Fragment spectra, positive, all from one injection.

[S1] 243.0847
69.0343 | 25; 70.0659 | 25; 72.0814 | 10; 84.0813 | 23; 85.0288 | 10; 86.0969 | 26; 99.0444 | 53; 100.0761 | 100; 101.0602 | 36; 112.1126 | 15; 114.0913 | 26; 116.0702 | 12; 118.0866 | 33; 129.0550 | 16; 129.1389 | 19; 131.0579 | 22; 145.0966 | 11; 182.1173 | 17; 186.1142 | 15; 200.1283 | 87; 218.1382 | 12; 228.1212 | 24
Fragments with one fitting formula: 129.0550 C6H9O3+, 101.0602 C5H9O2+, 100.0761 C5H10NO+, 99.0444 C5H7O2+, 85.0288 C4H5O2+, 84.0813 C5H10N+, 72.0814 C4H10N+. Often a marker: 84.0813 (lysine or pipecolate immonium); isomers are possible. Formula: undetermined. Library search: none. Retention time: 0.5 min.

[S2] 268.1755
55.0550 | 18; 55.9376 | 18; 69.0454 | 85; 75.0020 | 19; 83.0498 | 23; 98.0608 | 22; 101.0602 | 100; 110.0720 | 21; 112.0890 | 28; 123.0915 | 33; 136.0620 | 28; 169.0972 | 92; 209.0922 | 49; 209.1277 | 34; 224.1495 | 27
Ion formula probably C11H26NO6+. Another ion of the same compound would help confirm this. Retention time: 0.6 min.

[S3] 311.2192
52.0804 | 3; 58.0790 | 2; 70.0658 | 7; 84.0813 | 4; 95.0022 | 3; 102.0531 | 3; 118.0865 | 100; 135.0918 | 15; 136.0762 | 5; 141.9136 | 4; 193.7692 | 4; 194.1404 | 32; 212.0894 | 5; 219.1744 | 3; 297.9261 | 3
Ion formula probably C14H27N6O2+. Another ion of the same compound would help confirm this. Estimated probability 0.63. Retention time: 0.6 min.
Annotated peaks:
  m/z 70.0658 C4H8N+
  m/z 118.0865 C5H12NO2+ (C9H15N5 lost)
  m/z 135.0918 C8H11N2+ (C6H16N4O2 lost)
  m/z 136.0762 C8H10NO+ (C6H17N5O lost)
  m/z 194.1404 C9H16N5+ (C5H11NO2 lost)

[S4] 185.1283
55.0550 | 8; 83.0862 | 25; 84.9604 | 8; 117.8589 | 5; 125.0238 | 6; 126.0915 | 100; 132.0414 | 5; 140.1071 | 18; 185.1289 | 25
Likely formula C9H16N2O2 ([M+H]+, ion C9H17N2O2+). Estimated probability 0.75. Retention time: 1.6 min.
Annotated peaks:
  m/z 55.0550 C4H7+ (C5H10N2O2 lost)
  m/z 83.0862 C6H11+ (C3H6N2O2 lost)
  m/z 126.0915 C7H12NO+ (C2H5NO lost)
  m/z 140.1071 C8H14NO+ (CH3NO lost)
  m/z 185.1289 C9H17N2O2+ (precursor)

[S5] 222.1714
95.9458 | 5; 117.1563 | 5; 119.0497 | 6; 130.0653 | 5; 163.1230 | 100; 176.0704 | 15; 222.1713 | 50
Likely formula C11H19N5 ([M+H]+, ion C11H20N5+). This scan alone may not settle the call. Estimated probability 0.90. Retention time: 2.1 min.
Annotated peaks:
  m/z 163.1230 C10H15N2+ (CH5N3 lost)
  m/z 222.1713 C11H20N5+ (precursor)

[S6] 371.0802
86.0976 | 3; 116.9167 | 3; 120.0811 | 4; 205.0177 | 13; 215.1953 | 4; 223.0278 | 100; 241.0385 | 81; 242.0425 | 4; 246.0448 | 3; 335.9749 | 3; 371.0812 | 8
Likely metal adduct ion. Estimated probability 0.79. Retention time: 2.6 min.

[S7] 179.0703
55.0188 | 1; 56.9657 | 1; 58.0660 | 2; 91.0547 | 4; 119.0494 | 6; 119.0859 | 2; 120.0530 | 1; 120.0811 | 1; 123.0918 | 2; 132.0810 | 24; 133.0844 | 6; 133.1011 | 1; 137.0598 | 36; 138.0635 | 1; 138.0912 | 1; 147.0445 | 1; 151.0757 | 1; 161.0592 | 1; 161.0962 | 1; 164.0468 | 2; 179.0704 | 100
The ion is C10H11O3+. This scan alone may not settle the call. Estimated probability 0.98. Retention time: 2.6 min.
Chance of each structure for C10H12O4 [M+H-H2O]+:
  4Hydroxy3MEthoxyPhenylPropionic acid, COc1cc(CCC(=O)O)ccc1O, p=0.25
  COc1ccc(CCC(=O)O)cc1O, p=0.07
  something else, p=0.68
Annotated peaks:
  m/z 91.0547 C7H7+ (C3H4O3 lost)
  m/z 119.0494 C8H7O+ (C2H4O2 lost)
  m/z 137.0598 C8H9O2+ (C2H2O lost)
  m/z 179.0704 C10H11O3+ (precursor)

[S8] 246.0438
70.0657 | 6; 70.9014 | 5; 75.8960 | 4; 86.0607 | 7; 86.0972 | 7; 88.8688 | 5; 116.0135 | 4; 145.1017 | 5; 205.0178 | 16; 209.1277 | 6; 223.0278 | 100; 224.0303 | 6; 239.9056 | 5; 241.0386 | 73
Fragments with one fitting formula: 86.0607 C4H8NO+, 70.0657 C4H8N+. Formula: undetermined. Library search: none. Retention time: 2.6 min.

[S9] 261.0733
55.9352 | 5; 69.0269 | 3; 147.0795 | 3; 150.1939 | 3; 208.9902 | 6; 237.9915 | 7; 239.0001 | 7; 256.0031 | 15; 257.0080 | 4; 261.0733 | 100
Ion formula probably C12H14NaO5+. Another ion of the same compound would help confirm this. Retention time: 2.6 min.

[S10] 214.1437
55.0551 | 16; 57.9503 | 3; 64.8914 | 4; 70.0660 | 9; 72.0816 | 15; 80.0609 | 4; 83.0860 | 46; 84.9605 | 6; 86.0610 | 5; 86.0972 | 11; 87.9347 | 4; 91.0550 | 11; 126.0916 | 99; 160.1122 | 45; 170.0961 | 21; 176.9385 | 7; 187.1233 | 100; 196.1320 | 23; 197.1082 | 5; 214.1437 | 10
The ion is C11H20NO3+. Estimated probability 0.99. Retention time: 2.8 min.
Annotated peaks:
  m/z 55.0551 C4H7+ (C7H13NO3 lost)
  m/z 70.0660 C4H8N+ (C7H12O3 lost)
  m/z 72.0816 C4H10N+ (C7H10O3 lost)
  m/z 83.0860 C6H11+ (C5H9NO3 lost)
  m/z 86.0610 C4H8NO+ (C7H12O2 lost)
  m/z 86.0972 C5H12N+ (C6H8O3 lost)
  m/z 91.0550 C7H7+ (C4H13NO3 lost)
  m/z 126.0916 C7H12NO+ (C4H8O2 lost)
  m/z 160.1122 C11H14N+ (3 H2O lost)
  m/z 214.1437 C11H20NO3+ (precursor)

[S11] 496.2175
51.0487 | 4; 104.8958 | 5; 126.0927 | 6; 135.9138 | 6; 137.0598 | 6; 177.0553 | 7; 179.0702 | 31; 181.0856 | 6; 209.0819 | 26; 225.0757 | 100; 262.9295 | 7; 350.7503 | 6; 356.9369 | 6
Likely formula C24H30O10 ([M+NH4]+, ion C24H34NO10+). Estimated probability 0.90. Retention time: 3.0 min.
Annotated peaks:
  m/z 137.0598 C8H9O2+
  m/z 177.0553 C10H9O3+
  m/z 179.0702 C10H11O3+
  m/z 181.0856 C10H13O3+
  m/z 209.0819 C11H13O4+
  m/z 225.0757 C11H13O5+

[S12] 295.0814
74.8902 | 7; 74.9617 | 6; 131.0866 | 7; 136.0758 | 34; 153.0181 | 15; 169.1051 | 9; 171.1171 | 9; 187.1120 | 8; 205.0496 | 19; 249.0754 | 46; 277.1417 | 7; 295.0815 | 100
Likely formula C14H14O7 ([M+H]+, ion C14H15O7+). This scan alone may not settle the call. Estimated probability 0.90. Retention time: 3.2 min.
Chance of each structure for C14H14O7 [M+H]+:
  O=C(O)C(O)CCCc1cc(=O)c2c(O)cc(O)cc2o1 (in silico), p=0.13
  something else, p=0.87
Annotated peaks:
  m/z 131.0866 C10H11+ (C4H4O7 lost)
  m/z 153.0181 C7H5O4+ (C7H10O3 lost)
  m/z 205.0496 C11H9O4+ (C3H6O3 lost)
  m/z 249.0754 C13H13O5+ (CH2O2 lost)
  m/z 295.0815 C14H15O7+ (precursor)

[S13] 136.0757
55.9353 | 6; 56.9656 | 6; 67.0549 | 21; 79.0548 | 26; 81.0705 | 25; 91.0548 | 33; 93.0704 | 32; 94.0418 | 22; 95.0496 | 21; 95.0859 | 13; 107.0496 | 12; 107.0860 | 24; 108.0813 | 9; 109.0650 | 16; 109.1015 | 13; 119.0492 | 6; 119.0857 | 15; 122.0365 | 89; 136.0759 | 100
The ion is C8H10NO+. Estimated probability 1.00. Retention time: 3.4 min.
Annotated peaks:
  m/z 67.0549 C5H7+ (C3H3NO lost)
  m/z 79.0548 C6H7+ (C2H3NO lost)
  m/z 81.0705 C6H9+ (C2HNO lost)
  m/z 91.0548 C7H7+ (CH3NO lost)
  m/z 93.0704 C7H9+ (HNCO lost)
  m/z 94.0418 C6H6O+•
  m/z 95.0496 C6H7O+ (C2H3N lost)
  m/z 107.0496 C7H7O+ (CH3N lost)
  m/z 108.0813 C7H10N+ (CO lost)
  m/z 109.0650 C7H9O+ (HCN lost)
  m/z 119.0492 C8H7O+ (NH3 lost)
  m/z 136.0759 C8H10NO+ (precursor)

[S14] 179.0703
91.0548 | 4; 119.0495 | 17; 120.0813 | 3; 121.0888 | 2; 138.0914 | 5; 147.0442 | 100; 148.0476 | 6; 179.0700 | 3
Likely Methyl 4-hydroxycinnamate, COC(=O)C=Cc1ccc(O)cc1 or a close isomer (C10H10O3, [M+H]+). Likely class: Cinnamic acids and derivatives. Estimated probability 0.75. Retention time: 3.8 min.
Chance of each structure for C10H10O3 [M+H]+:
  Methyl 4-hydroxycinnamate, COC(=O)C=Cc1ccc(O)cc1, p=0.41
  methyl (2E)-3-(3-hydroxyphenyl)acrylate, COC(=O)C=Cc1cccc(O)c1, p=0.04
  something else, p=0.55
Annotated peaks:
  m/z 91.0548 C7H7+ (C3H4O3 lost)
  m/z 119.0495 C8H7O+ (C2H4O2 lost)
  m/z 147.0442 C9H7O2+ (CH4O lost)
  m/z 179.0700 C10H11O3+ (precursor)

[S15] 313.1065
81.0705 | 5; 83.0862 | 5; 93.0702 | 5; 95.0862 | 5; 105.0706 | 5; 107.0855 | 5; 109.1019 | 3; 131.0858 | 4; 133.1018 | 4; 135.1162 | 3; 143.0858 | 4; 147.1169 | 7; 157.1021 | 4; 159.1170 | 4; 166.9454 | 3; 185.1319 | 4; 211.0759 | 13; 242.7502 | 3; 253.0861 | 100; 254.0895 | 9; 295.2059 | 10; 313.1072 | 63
Ion formula probably C18H17O5+. Estimated probability 0.63. Retention time: 3.9 min.
Chance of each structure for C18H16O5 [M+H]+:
  Combretastatin D-1, O=C1CCc2ccc(O)c(c2)Oc2ccc(cc2)C2OC2CO1, p=0.26
  O=C1CCc2ccc(O)c(c2)Oc2cccc(c2)C2OC2CO1, p=0.04
  something else, p=0.70
Annotated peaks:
  m/z 81.0705 C6H9+
  m/z 83.0862 C6H11+
  m/z 93.0702 C7H9+
  m/z 95.0862 C7H11+
  m/z 105.0706 C8H9+
  m/z 107.0855 C8H11+
  m/z 143.0858 C11H11+ (C7H6O5 lost)
  m/z 157.1021 C12H13+ (C6H4O5 lost)
  m/z 211.0759 C14H11O2+ (C4H6O3 lost)
  m/z 253.0861 C16H13O3+ (C2H4O2 lost)
  m/z 313.1072 C18H17O5+ (precursor)

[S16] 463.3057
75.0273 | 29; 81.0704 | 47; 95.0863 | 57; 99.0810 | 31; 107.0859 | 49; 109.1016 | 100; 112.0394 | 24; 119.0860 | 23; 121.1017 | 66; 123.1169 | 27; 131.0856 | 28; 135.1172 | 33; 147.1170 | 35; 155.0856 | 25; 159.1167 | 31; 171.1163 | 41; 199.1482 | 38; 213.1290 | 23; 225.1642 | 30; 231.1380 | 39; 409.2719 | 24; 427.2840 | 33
Ion formula probably C27H43O6+. Estimated probability 0.80. Retention time: 4.0 min.
Annotated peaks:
  m/z 81.0704 C6H9+
  m/z 95.0863 C7H11+
  m/z 99.0810 C6H11O+
  m/z 107.0859 C8H11+
  m/z 109.1016 C8H13+
  m/z 119.0860 C9H11+
  m/z 121.1017 C9H13+
  m/z 123.1169 C9H15+
  m/z 131.0856 C10H11+
  m/z 135.1172 C10H15+
  m/z 147.1170 C11H15+
  m/z 155.0856 C12H11+
  m/z 159.1167 C12H15+
  m/z 171.1163 C13H15+
  m/z 199.1482 C15H19+
  m/z 225.1642 C17H21+
  m/z 231.1380 C15H19O2+
  m/z 427.2840 C27H39O4+ (2 H2O lost)

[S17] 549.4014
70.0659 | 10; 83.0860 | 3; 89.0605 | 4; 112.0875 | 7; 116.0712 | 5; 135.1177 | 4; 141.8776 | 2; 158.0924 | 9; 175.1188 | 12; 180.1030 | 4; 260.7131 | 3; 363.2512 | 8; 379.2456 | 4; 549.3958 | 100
Fragments with one fitting formula: 158.0924 C6H12N3O2+, 116.0712 C5H10NO2+, 112.0875 C5H10N3+, 83.0860 C6H11+. Formula: undetermined. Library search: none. Retention time: 4.1 min.

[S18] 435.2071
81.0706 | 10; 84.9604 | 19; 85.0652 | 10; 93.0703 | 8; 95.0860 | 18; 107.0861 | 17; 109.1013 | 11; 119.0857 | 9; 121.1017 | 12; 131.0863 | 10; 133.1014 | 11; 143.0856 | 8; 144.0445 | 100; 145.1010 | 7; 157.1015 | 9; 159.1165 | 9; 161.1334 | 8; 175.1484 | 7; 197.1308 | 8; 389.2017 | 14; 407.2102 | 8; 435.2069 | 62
Precursor loses CH2O2 to 389.2017. Fragments with one fitting formula: 157.1015 C12H13+, 145.1010 C11H13+, 143.0856 C11H11+, 133.1014 C10H13+, 131.0863 C10H11+, 121.1017 C9H13+, 119.0857 C9H11+, 109.1013 C8H13+, 107.0861 C8H11+, 95.0860 C7H11+, 93.0703 C7H9+, 85.0652 C5H9O+. Formula candidates: C29H27N2O2+, score 0.39. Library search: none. Retention time: 4.4 min.

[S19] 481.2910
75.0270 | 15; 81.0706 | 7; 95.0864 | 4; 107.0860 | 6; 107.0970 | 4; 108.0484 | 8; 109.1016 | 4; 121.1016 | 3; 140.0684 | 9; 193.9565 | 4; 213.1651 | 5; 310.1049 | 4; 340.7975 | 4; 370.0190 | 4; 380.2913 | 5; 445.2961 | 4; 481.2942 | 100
Fragments with one fitting formula: 121.1016 C9H13+, 109.1016 C8H13+, 107.0860 C8H11+, 81.0706 C6H9+. Formula: undetermined. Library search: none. Retention time: 4.4 min.

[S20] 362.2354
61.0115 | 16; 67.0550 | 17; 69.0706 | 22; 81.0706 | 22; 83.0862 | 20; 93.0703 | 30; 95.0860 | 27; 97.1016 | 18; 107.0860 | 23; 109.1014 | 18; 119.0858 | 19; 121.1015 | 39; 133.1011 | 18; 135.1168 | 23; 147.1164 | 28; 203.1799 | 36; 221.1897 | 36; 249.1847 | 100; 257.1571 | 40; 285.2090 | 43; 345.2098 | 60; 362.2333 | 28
Ion formula probably C18H36NO4S+. Estimated probability 0.78. Retention time: 4.5 min.
Annotated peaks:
  m/z 61.0115 C2H5S+
  m/z 67.0550 C5H7+
  m/z 69.0706 C5H9+
  m/z 81.0706 C6H9+
  m/z 83.0862 C6H11+
  m/z 93.0703 C7H9+
  m/z 95.0860 C7H11+
  m/z 97.1016 C7H13+
  m/z 107.0860 C8H11+
  m/z 109.1014 C8H13+
  m/z 119.0858 C9H11+
  m/z 121.1015 C9H13+
  m/z 133.1011 C10H13+
  m/z 135.1168 C10H15+
  m/z 147.1164 C11H15+
  m/z 203.1799 C15H23+ (C3H13NO4S lost)
  m/z 221.1897 C15H25O+ (C3H11NO3S lost)
  m/z 249.1847 C16H25O2+ (C2H11NO2S lost)
  m/z 257.1571 C14H25O2S+ (C4H11NO2 lost)
  m/z 345.2098 C18H33O4S+ (NH3 lost)
  m/z 362.2333 C18H36NO4S+ (precursor)

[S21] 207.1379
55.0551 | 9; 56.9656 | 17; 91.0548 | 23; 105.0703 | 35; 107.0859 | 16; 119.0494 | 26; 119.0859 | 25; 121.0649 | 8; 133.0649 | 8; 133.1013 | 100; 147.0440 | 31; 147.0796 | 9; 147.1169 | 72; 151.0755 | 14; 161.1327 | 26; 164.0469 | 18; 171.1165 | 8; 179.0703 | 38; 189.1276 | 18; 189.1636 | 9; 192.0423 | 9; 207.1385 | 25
The ion is C13H19O2+. This scan alone may not settle the call. Estimated probability 0.96. Retention time: 4.6 min.
Chance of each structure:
  CC1(C)CCCC2=C1C1OC(=O)CC1C2 as [M+H]+, p=0.05
  CC1=CC23OC(=O)CC2CCCC3CC1 as [M+H]+, p=0.05
  Isopolisin B, CC1=CCC(C)(C2(C)CCC(=O)O2)CC1O as [M+H-H2O]+, p=0.04
  something else, p=0.86
Annotated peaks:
  m/z 55.0551 C4H7+ (C9H12O2 lost)
  m/z 91.0548 C7H7+ (C6H12O2 lost)
  m/z 105.0703 C8H9+ (C5H10O2 lost)
  m/z 107.0859 C8H11+ (C5H8O2 lost)
  m/z 119.0494 C8H7O+ (C5H12O lost)
  m/z 119.0859 C9H11+ (C4H8O2 lost)
  m/z 121.0649 C8H9O+ (C5H10O lost)
  m/z 133.0649 C9H9O+ (C4H10O lost)
  m/z 133.1013 C10H13+ (C3H6O2 lost)
  m/z 147.1169 C11H15+ (C2H4O2 lost)
  m/z 151.0755 C9H11O2+ (C4H8 lost)
  m/z 161.1327 C12H17+ (CH2O2 lost)
  m/z 171.1165 C13H15+ (2 H2O lost)
  m/z 189.1276 C13H17O+ (H2O lost)
  m/z 207.1385 C13H19O2+ (precursor)

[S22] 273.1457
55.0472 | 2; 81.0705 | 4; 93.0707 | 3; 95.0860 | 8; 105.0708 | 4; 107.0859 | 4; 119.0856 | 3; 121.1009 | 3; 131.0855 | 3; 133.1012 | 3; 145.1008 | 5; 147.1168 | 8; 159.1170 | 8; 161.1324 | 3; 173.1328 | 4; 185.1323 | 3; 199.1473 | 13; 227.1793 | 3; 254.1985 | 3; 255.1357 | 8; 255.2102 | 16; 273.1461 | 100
Ion formula probably C15H22NaO3+. Another ion of the same compound would help confirm this. Estimated probability 0.61. Retention time: 4.6 min.
Annotated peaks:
  m/z 81.0705 C6H9+ (C9H13NaO3 lost)
  m/z 93.0707 C7H9+ (C8H13NaO3 lost)
  m/z 95.0860 C7H11+ (C8H11NaO3 lost)
  m/z 105.0708 C8H9+ (C7H13NaO3 lost)
  m/z 107.0859 C8H11+ (C7H11NaO3 lost)
  m/z 119.0856 C9H11+ (C6H11NaO3 lost)
  m/z 121.1009 C9H13+ (C6H9NaO3 lost)
  m/z 131.0855 C10H11+ (C5H11NaO3 lost)
  m/z 133.1012 C10H13+ (C5H9NaO3 lost)
  m/z 145.1008 C11H13+ (C4H9NaO3 lost)
  m/z 147.1168 C11H15+ (C4H7NaO3 lost)
  m/z 159.1170 C12H15+ (C3H7NaO3 lost)
  m/z 161.1324 C12H17+ (C3H5NaO3 lost)
  m/z 173.1328 C13H17+ (C2H5NaO3 lost)
  m/z 185.1323 C14H17+ (CH5NaO3 lost)
  m/z 255.1357 C15H20NaO2+ (H2O lost)
  m/z 273.1461 C15H22NaO3+ (precursor)

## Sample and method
Source: Rattus norvegicus
Mass spectrometer: Q Exactive
Study design: Male Sprague Dawley rats were fed a control diet or a prebiotic diet (galactooligosaccharides and polydextrose) and fecal and plasma metabolomes were profiled by untargeted LC-MS/MS. Some animals were also subjected to sleep deprivation or social defeat stress. Samples were taken over several time points, alongside environmental samples, blanks and standards.
This injection: method: C18 reverse phase, positive mode, Q Exactive; treatment: prebiotic diet (GOS and polydextrose); strain: Sprague Dawley; material: feces; time: time point 3; latitude and longitude as deposited: 42.06 N, 87.67 W; extract: methanol-water methanol-water (1:1); sleep: sleep deprivation
Dataset: ONR Primary - Stool and Plasma
MassIVE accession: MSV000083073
